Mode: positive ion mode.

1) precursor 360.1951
strong (>30%): 229.1545 [C11H21N2O3+] 360.1942 [C16H30N3O4S+ precursor] 70.0650 [C4H8N+]
medium (5-30%): 104.0526 [C4H10NS+] 86.0966 [C5H12N+] 201.1055 [C9H17N2OS+] 120.0803 [C8H10N+]
weak (<5%): 183.1499
Which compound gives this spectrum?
C16H30N3O4S+; most likely C16H29N3O4S as [M+H]+. No structure assigned. RT 64 s.
Structure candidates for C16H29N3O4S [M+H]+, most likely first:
0.20 Met-Pro-Leu, CSCCC(N)C(=O)N1CCCC1C(=O)NC(CC(C)C)C(=O)O
0.17 Met-Pro-Ile, CCC(C)C(NC(=O)C1CCCN1C(=O)C(N)CCSC)C(=O)O
0.63 not listed

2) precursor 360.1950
strong (>30%): 229.1544 [C11H21N2O3+] 360.1940 [C16H30N3O4S+ precursor] 70.0650 [C4H8N+]
medium (5-30%): 104.0525 [C4H10NS+] 86.0966 [C5H12N+] 245.1285 [C14H17N2O2+] 201.1048 [C9H17N2OS+] 116.0704 [C5H10NO2+]
weak (<5%): 183.1496
Annotation?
C16H30N3O4S+; most likely C16H29N3O4S as [M+H]+. No structure assigned. RT 65 s.
Structure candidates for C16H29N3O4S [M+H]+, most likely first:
0.20 Met-Pro-Leu, CSCCC(N)C(=O)N1CCCC1C(=O)NC(CC(C)C)C(=O)O
0.17 Met-Pro-Ile, CCC(C)C(NC(=O)C1CCCN1C(=O)C(N)CCSC)C(=O)O
0.63 not listed

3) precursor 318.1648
strong (>30%): 286.1651 70.0650 [C4H8N+] 318.1631 [C13H24N3O6+ precursor] 244.1653 [C11H22N3O3+] 84.0808 [C5H10N+] 300.1697
medium (5-30%): 120.0807 [C8H10N+] 227.1176 255.1124 129.1021 [C6H13N2O+] 147.1127 [C6H15N2O2+] 130.0859 [C6H12NO2+] 153.1018 [C8H13N2O+] 181.0970 [C9H13N2O2+]
What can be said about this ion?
Best ion formula, uncertain: C13H24N3O6+. This spectrum alone may not be enough to confirm it. RT 70 s.
Structure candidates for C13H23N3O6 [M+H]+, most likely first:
0.11 Leu-Asp-Ala, CC(C)CC(N)C(=O)NC(CC(=O)O)C(=O)NC(C)C(=O)O
0.06 Ile-Asp-Ala, CCC(C)C(N)C(=O)NC(CC(=O)O)C(=O)NC(C)C(=O)O
0.83 not listed

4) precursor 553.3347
strong (>30%): 553.3337 [C26H45N6O7+ precursor] 244.1285 [C10H18N3O4+] 70.0653 [C4H8N+] 147.0766 [C5H11N2O3+]
medium (5-30%): 183.1491 211.1445 [C11H19N2O2+] 86.0965 [C5H12N+] 110.0715 [C5H8N3+]
weak (<5%): 345.2133 [C15H29N4O5+]
What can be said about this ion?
Tentatively CC(C)CC(N)C(=O)N1CCCC1C(=O)NC(C(=O)N1CCCC1C(=O)NC(CCC(N)=O)C(=O)O)C(C)C or a related isomer (C26H44N6O7, [M+H]+). RT 71 s.
Structure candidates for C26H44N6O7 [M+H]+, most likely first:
0.53 CC(C)CC(N)C(=O)N1CCCC1C(=O)NC(C(=O)N1CCCC1C(=O)NC(CCC(N)=O)C(=O)O)C(C)C
0.47 not listed

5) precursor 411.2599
strong (>30%): 213.1234 [C10H17N2O3+]
medium (5-30%): 70.0650 [C4H8N+] 116.0709 [C5H10NO2+] 72.0804 [C4H10N+]
weak (<5%): 171.1489 [C9H19N2O+]
Identity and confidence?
Likely CC(C)C(N)C(=O)NC(C(=O)N1CCCC1C(=O)N1CCCC1C(=O)O)C(C)C or a close isomer (C20H34N4O5, [M+H]+). Likely class: Polypeptides. RT 75 s.
Structure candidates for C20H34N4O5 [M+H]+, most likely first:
0.76 CC(C)C(N)C(=O)NC(C(=O)N1CCCC1C(=O)N1CCCC1C(=O)O)C(C)C
0.24 not listed

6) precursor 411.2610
strong (>30%): 213.1231 [C10H17N2O3+]
medium (5-30%): 70.0651 [C4H8N+] 116.0707 [C5H10NO2+] 72.0805 [C4H10N+]
Identity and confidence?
Likely CC(C)C(N)C(=O)NC(C(=O)N1CCCC1C(=O)N1CCCC1C(=O)O)C(C)C or a close isomer (C20H34N4O5, [M+H]+). RT 77 s.
Structure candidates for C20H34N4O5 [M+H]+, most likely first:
0.76 CC(C)C(N)C(=O)NC(C(=O)N1CCCC1C(=O)N1CCCC1C(=O)O)C(C)C
0.24 not listed

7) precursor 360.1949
strong (>30%): 229.1543 [C11H21N2O3+] 360.1946 [C16H30N3O4S+ precursor] 70.0651 [C4H8N+]
medium (5-30%): 104.0529 [C4H10NS+] 201.1047 [C9H17N2OS+] 86.0959 [C5H12N+] 120.0805 [C8H10N+] 72.0806 [C4H10N+]
What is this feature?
C16H30N3O4S+; most likely C16H29N3O4S as [M+H]+. No structure assigned. RT 79 s.
Structure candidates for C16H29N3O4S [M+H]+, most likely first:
0.20 Met-Pro-Leu, CSCCC(N)C(=O)N1CCCC1C(=O)NC(CC(C)C)C(=O)O
0.17 Met-Pro-Ile, CCC(C)C(NC(=O)C1CCCN1C(=O)C(N)CCSC)C(=O)O
0.63 not listed

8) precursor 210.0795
strong (>30%): 210.0792 [C7H16NO4S+ precursor]
medium (5-30%): 70.0654 [C4H8N+] 123.0111 [C3H7O3S+] 154.0732 98.0608
What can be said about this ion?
Likely 3[N-Morpholino]propane sulfonic acid, O=S(=O)(O)CCCN1CCOCC1 (C7H15NO4S, [M+H]+). RT 79 s.
Structure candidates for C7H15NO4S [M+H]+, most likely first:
0.77 3[N-Morpholino]propane sulfonic acid, O=S(=O)(O)CCCN1CCOCC1
0.23 not listed

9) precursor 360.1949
strong (>30%): 229.1547 [C11H21N2O3+] 360.1944 [C16H30N3O4S+ precursor] 70.0650 [C4H8N+]
medium (5-30%): 104.0528 [C4H10NS+] 86.0966 [C5H12N+] 201.1057 [C9H17N2OS+] 120.0810 [C8H10N+] 72.0809 [C4H10N+] 181.0965 [C9H13N2O2+]
weak (<5%): 263.1400
Annotation?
C16H30N3O4S+; most likely C16H29N3O4S as [M+H]+. No structure assigned. RT 80 s.
Structure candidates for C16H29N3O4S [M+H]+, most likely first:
0.20 Met-Pro-Leu, CSCCC(N)C(=O)N1CCCC1C(=O)NC(CC(C)C)C(=O)O
0.17 Met-Pro-Ile, CCC(C)C(NC(=O)C1CCCN1C(=O)C(N)CCSC)C(=O)O
0.63 not listed

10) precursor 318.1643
strong (>30%): 286.1646 70.0649 [C4H8N+] 244.1648 [C11H22N3O3+] 300.1697 318.1635 [C13H24N3O6+ precursor] 84.0808 [C5H10N+]
medium (5-30%): 227.1174 120.0805 [C8H10N+] 255.1121 147.1122 [C6H15N2O2+] 153.1017 [C8H13N2O+] 130.0858 [C6H12NO2+] 129.1019 [C6H13N2O+] 181.0968 [C9H13N2O2+]
Identity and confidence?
Best ion formula, uncertain: C13H24N3O6+. This spectrum alone may not be enough to confirm it. RT 81 s.
Structure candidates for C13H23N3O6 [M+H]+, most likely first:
0.09 Leu-Asp-Ala, CC(C)CC(N)C(=O)NC(CC(=O)O)C(=O)NC(C)C(=O)O
0.05 Ile-Asp-Ala, CCC(C)C(N)C(=O)NC(CC(=O)O)C(=O)NC(C)C(=O)O
0.86 not listed

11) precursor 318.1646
strong (>30%): 286.1652 70.0650 [C4H8N+] 318.1641 [C13H24N3O6+ precursor] 300.1706 84.0808 [C5H10N+] 244.1651 [C11H22N3O3+] 227.1174
medium (5-30%): 120.0807 [C8H10N+] 255.1127 147.1127 [C6H15N2O2+] 153.1017 [C8H13N2O+] 130.0857 [C6H12NO2+] 301.1750 245.1691
What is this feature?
Best ion formula, uncertain: C13H24N3O6+. This spectrum alone may not be enough to confirm it. RT 84 s.
Structure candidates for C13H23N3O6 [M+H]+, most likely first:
0.11 Leu-Asp-Ala, CC(C)CC(N)C(=O)NC(CC(=O)O)C(=O)NC(C)C(=O)O
0.06 Ile-Asp-Ala, CCC(C)C(N)C(=O)NC(CC(=O)O)C(=O)NC(C)C(=O)O
0.83 not listed

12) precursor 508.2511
strong (>30%): 110.0711 [C5H8N3+] 508.2505 [C22H34N7O7+ precursor]
medium (5-30%): 232.0615 70.0653 [C4H8N+] 377.2025 [C15H29N4O7+]
weak (<5%): 209.1049
Annotation?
C22H34N7O7+; most likely C22H33N7O7 as [M+H]+. No structure assigned. This scan alone may not settle the call. RT 87 s.
Structure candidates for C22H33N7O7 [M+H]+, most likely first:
0.17 CCC(C)C(NC(=O)CNC(=O)C1CCC(=O)N1)C(=O)NC(Cc1cnc[nH]1)C(=O)NC(C)C(=O)O (in silico)
0.83 not listed

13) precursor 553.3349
strong (>30%): 553.3337 [C26H45N6O7+ precursor] 244.1293 [C10H18N3O4+] 70.0651 [C4H8N+]
medium (5-30%): 147.0763 [C5H11N2O3+] 183.1486 211.1441 [C11H19N2O2+] 130.0506 203.1028
weak (<5%): 309.1467 126.0550 [C6H8NO2+]
What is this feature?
Tentatively CC(C)CC(N)C(=O)N1CCCC1C(=O)NC(C(=O)N1CCCC1C(=O)NC(CCC(N)=O)C(=O)O)C(C)C or a related isomer (C26H44N6O7, [M+H]+). RT 89 s.
Structure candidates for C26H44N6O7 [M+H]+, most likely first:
0.53 CC(C)CC(N)C(=O)N1CCCC1C(=O)NC(C(=O)N1CCCC1C(=O)NC(CCC(N)=O)C(=O)O)C(C)C
0.47 not listed

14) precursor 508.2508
strong (>30%): 110.0712 [C5H8N3+] 508.2502 [C22H34N7O7+ precursor]
medium (5-30%): 232.0610 377.2030 [C15H29N4O7+] 70.0649 [C4H8N+] 120.0802 [C8H10N+] 209.1026 [C9H13N4O2+] 156.0781
Identity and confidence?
C22H34N7O7+; most likely C22H33N7O7 as [M+H]+. No structure assigned. This scan alone may not settle the call. RT 89 s.
Structure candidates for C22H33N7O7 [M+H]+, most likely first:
0.17 CCC(C)C(NC(=O)CNC(=O)C1CCC(=O)N1)C(=O)NC(Cc1cnc[nH]1)C(=O)NC(C)C(=O)O (in silico)
0.83 not listed

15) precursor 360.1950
strong (>30%): 229.1544 [C11H21N2O3+] 360.1948 [C16H30N3O4S+ precursor] 70.0653 [C4H8N+]
medium (5-30%): 104.0527 [C4H10NS+] 201.1052 [C9H17N2OS+] 86.0965 [C5H12N+]
weak (<5%): 181.0974 [C9H13N2O2+] 120.0805 [C8H10N+]
Which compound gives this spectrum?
C16H30N3O4S+; most likely C16H29N3O4S as [M+H]+. No structure assigned. Likely class: Carboxylic acids and derivatives. RT 94 s.
Structure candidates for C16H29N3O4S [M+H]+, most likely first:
0.20 Met-Pro-Leu, CSCCC(N)C(=O)N1CCCC1C(=O)NC(CC(C)C)C(=O)O
0.17 Met-Pro-Ile, CCC(C)C(NC(=O)C1CCCN1C(=O)C(N)CCSC)C(=O)O
0.63 not listed

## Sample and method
Sample origin: Burkholderia multivorans
Acquired on: impact II
Run details: strain: CF1; extract: solid-phase extraction; medium: LB; time: 48 h; treatment: untreated control
Study: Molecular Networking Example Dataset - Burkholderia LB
